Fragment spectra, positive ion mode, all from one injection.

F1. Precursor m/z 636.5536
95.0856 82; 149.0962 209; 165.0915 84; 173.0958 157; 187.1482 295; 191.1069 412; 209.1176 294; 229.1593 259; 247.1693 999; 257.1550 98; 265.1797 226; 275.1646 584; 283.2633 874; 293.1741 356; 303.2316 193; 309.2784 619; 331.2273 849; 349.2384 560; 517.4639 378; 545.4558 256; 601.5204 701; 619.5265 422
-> Likely formula C39H70O5 ([M+NH4]+, ion C39H74NO5+). (p = 0.85). RT 434 s.
Annotated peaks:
- m/z 95.0856 C7H11+
- m/z 149.0962 C10H13O+
- m/z 165.0915 C10H13O2+
- m/z 173.0958 C12H13O+
- m/z 187.1482 C14H19+
- m/z 191.1069 C12H15O2+
- m/z 209.1176 C12H17O3+
- m/z 229.1593 C16H21O+
- m/z 247.1693 C16H23O2+
- m/z 257.1550 C17H21O2+
- m/z 265.1797 C16H25O3+
- m/z 275.1646 C17H23O3+
- m/z 283.2633 C18H35O2+
- m/z 293.1741 C17H25O4+
- m/z 303.2316 C20H31O2+
- m/z 309.2784 C20H37O2+
- m/z 331.2273 C21H31O3+
- m/z 349.2384 C21H33O4+
- m/z 517.4639 C34H61O3+
- m/z 601.5204 C39H69O4+
- m/z 619.5265 C39H71O5+

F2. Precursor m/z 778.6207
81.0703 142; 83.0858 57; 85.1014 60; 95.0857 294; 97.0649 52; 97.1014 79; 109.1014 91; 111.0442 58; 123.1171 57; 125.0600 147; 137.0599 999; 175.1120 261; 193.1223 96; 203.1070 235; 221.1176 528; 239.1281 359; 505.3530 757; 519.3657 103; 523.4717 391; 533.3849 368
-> Fragments with one fitting formula: 125.0600 C7H9O2+, 123.1171 C9H15+, 109.1014 C8H13+, 97.1014 C7H13+, 95.0857 C7H11+, 85.1014 C6H13+, 83.0858 C6H11+, 81.0703 C6H9+. RT 438 s.

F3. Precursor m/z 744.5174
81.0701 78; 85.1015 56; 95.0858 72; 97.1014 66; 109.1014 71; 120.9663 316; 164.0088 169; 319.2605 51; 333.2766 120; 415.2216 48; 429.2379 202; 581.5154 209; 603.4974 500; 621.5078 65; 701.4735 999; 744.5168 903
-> Tentatively the lipid PE 33:0;O (C38H76NO9P, [M+Na]+). (p = 0.80). RT 465 s.
Annotated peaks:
- m/z 81.0701 C6H9+
- m/z 85.1015 C6H13+
- m/z 95.0858 C7H11+
- m/z 97.1014 C7H13+
- m/z 109.1014 C8H13+
- m/z 164.0088 C2H8NNaO4P+
- m/z 319.2605 C19H36NaO2+
- m/z 333.2766 C20H38NaO2+
- m/z 415.2216 C19H37NaO6P+
- m/z 429.2379 C20H39NaO6P+
- m/z 603.4974 C36H68NaO5+
- m/z 621.5078 C36H70NaO6+
- m/z 701.4735 C36H71NaO9P+
- m/z 744.5168 C38H76NNaO9P+ (precursor)

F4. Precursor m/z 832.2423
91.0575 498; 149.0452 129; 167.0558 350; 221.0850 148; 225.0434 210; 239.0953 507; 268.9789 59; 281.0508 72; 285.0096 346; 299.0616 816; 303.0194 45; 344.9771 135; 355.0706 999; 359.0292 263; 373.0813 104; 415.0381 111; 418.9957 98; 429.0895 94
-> Likely siloxane background ion. (p = 0.95). RT 443 s.

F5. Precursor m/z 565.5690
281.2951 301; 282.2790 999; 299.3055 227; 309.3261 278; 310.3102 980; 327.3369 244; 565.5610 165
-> Likely N-[2-(hexadecanoylamino)ethyl]octadecanamide, CCCCCCCCCCCCCCCCCC(=O)NCCNC(=O)CCCCCCCCCCCCCCC or a close isomer (C36H72N2O2, [M+H]+). Class: Fatty Acyls. (p = 0.73). RT 439 s.
Annotated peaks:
- m/z 281.2951 C18H37N2+
- m/z 282.2790 C18H36NO+
- m/z 299.3055 C18H39N2O+
- m/z 309.3261 C20H41N2+
- m/z 310.3102 C20H40NO+
- m/z 327.3369 C20H43N2O+
- m/z 565.5610 C36H73N2O2+ (precursor)
Ranked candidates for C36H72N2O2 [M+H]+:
- N-[2-(hexadecanoylamino)ethyl]octadecanamide, CCCCCCCCCCCCCCCCCC(=O)NCCNC(=O)CCCCCCCCCCCCCCC (0.73)
- not listed (0.27)

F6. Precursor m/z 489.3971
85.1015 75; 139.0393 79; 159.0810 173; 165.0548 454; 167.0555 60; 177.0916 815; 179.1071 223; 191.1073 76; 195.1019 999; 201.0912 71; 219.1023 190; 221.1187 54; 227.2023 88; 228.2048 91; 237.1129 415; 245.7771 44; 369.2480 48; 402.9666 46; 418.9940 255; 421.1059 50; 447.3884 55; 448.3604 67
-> Candidate ion formulas, none certain: C28H57O4S+ (78% of fragment height). Top candidate: [M+H]+ of C28H56O4S. If C28H57O4S+: fragment formulas: 447.3884 C26H55O3S+, 179.1071 C11H15O2+, 85.1015 C6H13+. RT 449 s.

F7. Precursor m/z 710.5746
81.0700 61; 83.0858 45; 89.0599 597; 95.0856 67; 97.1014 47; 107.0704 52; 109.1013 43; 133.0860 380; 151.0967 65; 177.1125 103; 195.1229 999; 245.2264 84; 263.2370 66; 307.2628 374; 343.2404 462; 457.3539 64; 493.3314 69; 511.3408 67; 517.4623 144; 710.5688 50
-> Fragments with one fitting formula: 107.0704 C4H11O3+, 95.0856 C7H11+, 89.0599 C4H9O2+, 81.0700 C6H9+. Often a marker: 89.0599 (polyethylene glycol unit); isomers are possible. RT 434 s.

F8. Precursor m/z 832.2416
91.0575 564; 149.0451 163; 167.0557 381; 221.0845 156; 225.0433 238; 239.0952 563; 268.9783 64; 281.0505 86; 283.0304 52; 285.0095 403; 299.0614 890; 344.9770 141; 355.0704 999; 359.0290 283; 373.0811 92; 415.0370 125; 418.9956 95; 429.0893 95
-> Likely siloxane background ion. (p = 0.95). RT 454 s.

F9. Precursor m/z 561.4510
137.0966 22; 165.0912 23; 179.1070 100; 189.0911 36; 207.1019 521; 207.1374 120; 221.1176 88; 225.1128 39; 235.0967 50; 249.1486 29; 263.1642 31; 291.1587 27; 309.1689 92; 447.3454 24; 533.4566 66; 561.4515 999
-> Tentative composition C33H62NaO5+. RT 456 s.
Annotated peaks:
- m/z 137.0966 C9H13O+
- m/z 165.0912 C10H13O2+
- m/z 179.1070 C11H15O2+
- m/z 189.0911 C12H13O2+
- m/z 207.1019 C12H15O3+
- m/z 207.1374 C13H19O2+
- m/z 221.1176 C13H17O3+
- m/z 225.1128 C12H17O4+
- m/z 249.1486 C15H21O3+
- m/z 263.1642 C16H23O3+
- m/z 309.1689 C15H26NaO5+
- m/z 447.3454 C26H48NaO4+
- m/z 533.4566 C32H62NaO4+
- m/z 561.4515 C33H62NaO5+ (precursor)

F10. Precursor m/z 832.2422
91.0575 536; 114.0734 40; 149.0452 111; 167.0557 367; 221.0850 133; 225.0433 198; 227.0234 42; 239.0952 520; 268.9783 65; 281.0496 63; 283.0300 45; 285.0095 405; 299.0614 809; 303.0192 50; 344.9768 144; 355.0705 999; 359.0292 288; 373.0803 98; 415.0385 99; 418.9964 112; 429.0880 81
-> Likely siloxane background ion. (p = 0.95). RT 436 s.

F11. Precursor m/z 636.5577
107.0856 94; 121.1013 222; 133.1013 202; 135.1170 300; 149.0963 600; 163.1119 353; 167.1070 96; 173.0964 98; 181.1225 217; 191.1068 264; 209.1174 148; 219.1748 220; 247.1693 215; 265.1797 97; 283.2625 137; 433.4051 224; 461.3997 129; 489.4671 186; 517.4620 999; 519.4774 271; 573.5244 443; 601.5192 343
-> Likely formula C39H70O5 ([M+NH4]+, ion C39H74NO5+). (p = 0.82). RT 440 s.
Annotated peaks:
- m/z 107.0856 C8H11+
- m/z 121.1013 C9H13+
- m/z 133.1013 C10H13+
- m/z 135.1170 C10H15+
- m/z 149.0963 C10H13O+
- m/z 163.1119 C11H15O+
- m/z 167.1070 C10H15O2+
- m/z 173.0964 C12H13O+
- m/z 181.1225 C11H17O2+
- m/z 191.1068 C12H15O2+
- m/z 209.1174 C12H17O3+
- m/z 219.1748 C15H23O+
- m/z 247.1693 C16H23O2+
- m/z 265.1797 C16H25O3+
- m/z 283.2625 C18H35O2+
- m/z 433.4051 C29H53O2+
- m/z 461.3997 C30H53O3+
- m/z 489.4671 C33H61O2+
- m/z 517.4620 C34H61O3+
- m/z 519.4774 C34H63O3+
- m/z 573.5244 C38H69O3+
- m/z 601.5192 C39H69O4+

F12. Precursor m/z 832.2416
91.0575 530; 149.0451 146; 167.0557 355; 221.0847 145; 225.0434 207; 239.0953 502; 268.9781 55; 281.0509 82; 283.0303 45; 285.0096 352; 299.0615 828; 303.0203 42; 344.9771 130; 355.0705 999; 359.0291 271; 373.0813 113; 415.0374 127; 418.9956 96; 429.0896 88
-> Likely siloxane background ion. (p = 0.95). RT 448 s.

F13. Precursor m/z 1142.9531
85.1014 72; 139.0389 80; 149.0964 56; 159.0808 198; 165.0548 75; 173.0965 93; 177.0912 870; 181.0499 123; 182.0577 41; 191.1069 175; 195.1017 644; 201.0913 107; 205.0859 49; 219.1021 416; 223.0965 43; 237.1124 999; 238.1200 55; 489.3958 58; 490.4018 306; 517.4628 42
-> Fragments with one fitting formula: 149.0964 C10H13O+, 85.1014 C6H13+. RT 445 s.

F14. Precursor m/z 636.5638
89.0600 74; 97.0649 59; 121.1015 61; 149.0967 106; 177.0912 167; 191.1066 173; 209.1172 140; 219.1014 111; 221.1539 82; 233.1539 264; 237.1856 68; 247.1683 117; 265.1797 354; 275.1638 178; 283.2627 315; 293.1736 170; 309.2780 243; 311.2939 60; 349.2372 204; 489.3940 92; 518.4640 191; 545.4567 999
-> Fragments with one fitting formula: 149.0967 C10H13O+, 121.1015 C9H13+, 89.0600 C4H9O2+. RT 459 s.

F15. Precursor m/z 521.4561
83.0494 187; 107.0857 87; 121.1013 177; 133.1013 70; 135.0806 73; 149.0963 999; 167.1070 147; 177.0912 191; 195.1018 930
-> Tentative composition C33H61O4+. (p = 0.65). RT 458 s.
Annotated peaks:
- m/z 83.0494 C5H7O+
- m/z 107.0857 C8H11+
- m/z 121.1013 C9H13+
- m/z 133.1013 C10H13+
- m/z 135.0806 C9H11O+
- m/z 149.0963 C10H13O+
- m/z 167.1070 C10H15O2+
- m/z 177.0912 C11H13O2+
- m/z 195.1018 C11H15O3+

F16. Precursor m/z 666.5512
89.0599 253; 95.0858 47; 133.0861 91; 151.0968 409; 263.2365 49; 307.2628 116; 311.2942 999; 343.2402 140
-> [M+NH4]+ of C36H72O9; a weak lead is CCCCCCCCCCCCCCCCCC(=O)OCCOCCOCCOCCOCCOCCOCCOCCCC or something close to it. (p = 0.50). RT 442 s.
Annotated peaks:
- m/z 95.0858 C7H11+
- m/z 151.0968 C6H15O4+
- m/z 263.2365 C18H31O+
- m/z 307.2628 C20H35O2+
- m/z 311.2942 C20H39O2+
Ranked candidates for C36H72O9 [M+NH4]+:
- CCCCCCCCCCCCCCCCCC(=O)OCCOCCOCCOCCOCCOCCOCCOCCCC (0.36)
- not listed (0.64)

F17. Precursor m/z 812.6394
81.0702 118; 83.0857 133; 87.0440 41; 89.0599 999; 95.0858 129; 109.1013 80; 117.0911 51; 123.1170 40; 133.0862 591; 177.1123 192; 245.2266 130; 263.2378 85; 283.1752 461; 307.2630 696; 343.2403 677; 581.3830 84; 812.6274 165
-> Fragments with one fitting formula: 133.0862 C6H13O3+, 109.1013 C8H13+, 95.0858 C7H11+, 89.0599 C4H9O2+, 83.0857 C6H11+, 81.0702 C6H9+. Often a marker: 133.0862 (polyethylene glycol unit), 89.0599 (polyethylene glycol unit); isomers are possible. RT 447 s.

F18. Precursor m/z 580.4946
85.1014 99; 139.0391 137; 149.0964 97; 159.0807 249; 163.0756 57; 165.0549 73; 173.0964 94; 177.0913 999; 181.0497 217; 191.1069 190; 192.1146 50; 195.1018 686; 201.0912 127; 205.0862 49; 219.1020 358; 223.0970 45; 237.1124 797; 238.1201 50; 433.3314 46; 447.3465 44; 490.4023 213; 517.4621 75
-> Tentative composition C35H66NO5+. (p = 0.65). RT 443 s.
Annotated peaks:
- m/z 85.1014 C6H13+
- m/z 139.0391 C7H7O3+
- m/z 149.0964 C10H13O+
- m/z 159.0807 C11H11O+
- m/z 163.0756 C10H11O2+
- m/z 165.0549 C9H9O3+
- m/z 173.0964 C12H13O+
- m/z 177.0913 C11H13O2+
- m/z 181.0497 C9H9O4+
- m/z 191.1069 C12H15O2+
- m/z 195.1018 C11H15O3+
- m/z 201.0912 C13H13O2+
- m/z 205.0862 C12H13O3+
- m/z 219.1020 C13H15O3+
- m/z 223.0970 C12H15O4+
- m/z 237.1124 C13H17O4+
- m/z 490.4023 C31H54O4+•
- m/z 517.4621 C34H61O3+

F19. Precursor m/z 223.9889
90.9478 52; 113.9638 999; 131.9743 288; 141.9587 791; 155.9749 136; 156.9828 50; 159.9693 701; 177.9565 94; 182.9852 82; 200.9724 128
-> Likely inorganic or metal-containing ion. (p = 0.80). RT 465 s.

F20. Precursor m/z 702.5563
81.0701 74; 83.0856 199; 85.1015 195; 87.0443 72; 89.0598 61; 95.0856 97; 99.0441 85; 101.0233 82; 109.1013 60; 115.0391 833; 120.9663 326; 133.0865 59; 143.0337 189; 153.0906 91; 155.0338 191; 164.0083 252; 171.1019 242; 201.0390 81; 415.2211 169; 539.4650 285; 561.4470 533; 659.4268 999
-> Fragments with one fitting formula: 133.0865 C6H13O3+, 115.0391 C5H7O3+, 109.1013 C8H13+, 101.0233 C4H5O3+, 95.0856 C7H11+, 89.0598 C4H9O2+, 87.0443 C4H7O2+, 85.1015 C6H13+, 83.0856 C6H11+, 81.0701 C6H9+. RT 461 s.

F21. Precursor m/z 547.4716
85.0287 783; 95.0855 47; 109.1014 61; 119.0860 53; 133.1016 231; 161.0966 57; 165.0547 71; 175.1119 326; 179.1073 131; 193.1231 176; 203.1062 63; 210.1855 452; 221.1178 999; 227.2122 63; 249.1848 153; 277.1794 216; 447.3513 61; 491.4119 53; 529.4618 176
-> Tentative composition C35H63O4+. (p = 0.87). RT 455 s.
Annotated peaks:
- m/z 85.0287 C4H5O2+
- m/z 95.0855 C7H11+
- m/z 109.1014 C8H13+
- m/z 119.0860 C9H11+
- m/z 133.1016 C10H13+
- m/z 161.0966 C11H13O+
- m/z 165.0547 C9H9O3+
- m/z 175.1119 C12H15O+
- m/z 179.1073 C11H15O2+
- m/z 193.1231 C12H17O2+
- m/z 203.1062 C13H15O2+
- m/z 221.1178 C13H17O3+
- m/z 249.1848 C16H25O2+
- m/z 277.1794 C17H25O3+
- m/z 491.4119 C31H55O4+
- m/z 529.4618 C35H61O3+

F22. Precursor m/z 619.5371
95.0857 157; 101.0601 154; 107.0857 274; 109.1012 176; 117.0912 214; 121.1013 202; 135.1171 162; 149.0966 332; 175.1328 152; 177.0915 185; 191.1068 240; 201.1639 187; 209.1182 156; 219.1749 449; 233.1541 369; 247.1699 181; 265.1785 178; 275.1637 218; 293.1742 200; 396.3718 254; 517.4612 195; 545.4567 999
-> Fragments with one fitting formula: 149.0966 C10H13O+, 135.1171 C10H15+, 121.1013 C9H13+, 109.1012 C8H13+, 107.0857 C8H11+, 101.0601 C5H9O2+, 95.0857 C7H11+. RT 448 s.

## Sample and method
Species: Amycolatopsis
MS platform: Q-Exactive
Study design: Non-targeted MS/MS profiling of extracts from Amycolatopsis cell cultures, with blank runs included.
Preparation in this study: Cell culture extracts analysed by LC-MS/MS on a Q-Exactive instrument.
Method: Q-Exactive LC-MS/MS
Material: cell culture extract
Dataset: Amycolatopsis Extracts
